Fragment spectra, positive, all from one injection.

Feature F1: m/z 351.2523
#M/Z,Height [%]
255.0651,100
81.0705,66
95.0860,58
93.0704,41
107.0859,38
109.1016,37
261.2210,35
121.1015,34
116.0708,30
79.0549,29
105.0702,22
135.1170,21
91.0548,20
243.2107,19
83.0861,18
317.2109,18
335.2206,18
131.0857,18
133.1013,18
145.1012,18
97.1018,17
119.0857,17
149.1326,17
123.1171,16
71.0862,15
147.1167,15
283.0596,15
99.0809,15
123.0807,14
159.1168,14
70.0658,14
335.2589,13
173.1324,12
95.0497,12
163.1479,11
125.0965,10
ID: Low-mass fragments fit 173.1324 C13H17+, 163.1479 C12H19+, 159.1168 C12H15+, 149.1326 C11H17+, 147.1167 C11H15+, 145.1012 C11H13+, 135.1170 C10H15+, 133.1013 C10H13+, 131.0857 C10H11+, 125.0965 C8H13O+, 123.1171 C9H15+, 123.0807 C8H11O+, 121.1015 C9H13+, 119.0857 C9H11+, 116.0708 C5H10NO2+, 109.1016 C8H13+, 107.0859 C8H11+, 105.0702 C8H9+, 99.0809 C6H11O+, 97.1018 C7H13+, 95.0860 C7H11+, 95.0497 C6H7O+, 93.0704 C7H9+, 91.0548 C7H7+, 83.0861 C6H11+. Possible markers: 91.0548 (benzyl or tropylium). Eluted at 11.9 min.

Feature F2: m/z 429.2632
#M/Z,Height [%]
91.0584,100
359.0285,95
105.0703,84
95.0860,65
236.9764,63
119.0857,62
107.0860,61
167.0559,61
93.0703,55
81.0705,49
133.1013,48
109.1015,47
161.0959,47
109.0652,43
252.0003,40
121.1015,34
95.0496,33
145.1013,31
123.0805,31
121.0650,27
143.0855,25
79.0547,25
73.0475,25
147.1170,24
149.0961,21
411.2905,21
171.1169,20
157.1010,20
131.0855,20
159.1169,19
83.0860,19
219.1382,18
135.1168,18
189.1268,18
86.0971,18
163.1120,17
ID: Low-mass fragments fit 171.1169 C13H15+, 163.1120 C11H15O+, 161.0959 C11H13O+, 159.1169 C12H15+, 157.1010 C12H13+, 149.0961 C10H13O+, 147.1170 C11H15+, 145.1013 C11H13+, 143.0855 C11H11+, 135.1168 C10H15+, 133.1013 C10H13+, 131.0855 C10H11+, 123.0805 C8H11O+, 121.1015 C9H13+, 121.0650 C8H9O+, 119.0857 C9H11+, 109.1015 C8H13+, 109.0652 C7H9O+, 107.0860 C8H11+, 105.0703 C8H9+, 95.0860 C7H11+, 95.0496 C6H7O+, 93.0703 C7H9+, 83.0860 C6H11+, 79.0547 C6H7+. Eluted at 12.0 min.

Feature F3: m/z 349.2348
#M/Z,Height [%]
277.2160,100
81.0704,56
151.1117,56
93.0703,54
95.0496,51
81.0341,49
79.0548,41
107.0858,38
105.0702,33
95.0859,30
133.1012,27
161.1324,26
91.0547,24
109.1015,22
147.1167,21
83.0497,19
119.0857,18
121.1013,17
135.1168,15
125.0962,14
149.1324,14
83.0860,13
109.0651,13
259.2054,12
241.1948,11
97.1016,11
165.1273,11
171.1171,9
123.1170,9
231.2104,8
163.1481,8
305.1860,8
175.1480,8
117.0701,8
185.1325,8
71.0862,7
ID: Low-mass fragments fit 165.1273 C11H17O+, 163.1481 C12H19+, 151.1117 C10H15O+, 149.1324 C11H17+, 147.1167 C11H15+, 135.1168 C10H15+, 133.1012 C10H13+, 125.0962 C8H13O+, 123.1170 C9H15+, 121.1013 C9H13+, 119.0857 C9H11+, 117.0701 C9H9+, 109.1015 C8H13+, 109.0651 C7H9O+, 107.0858 C8H11+, 105.0702 C8H9+, 97.1016 C7H13+, 95.0859 C7H11+, 95.0496 C6H7O+, 93.0703 C7H9+, 91.0547 C7H7+, 83.0860 C6H11+, 83.0497 C5H7O+, 81.0704 C6H9+, 81.0341 C5H5O+. Possible markers: 91.0547 (benzyl or tropylium). Formula candidates: C19H34NaO4+ (score 0.17, explains 94%). Eluted at 12.0 min.

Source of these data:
Source: Streptomyces clavuligerus
Genotype: wild type
Strain: ATCC 27064
Project: Streptomyces clavuligerus Lab
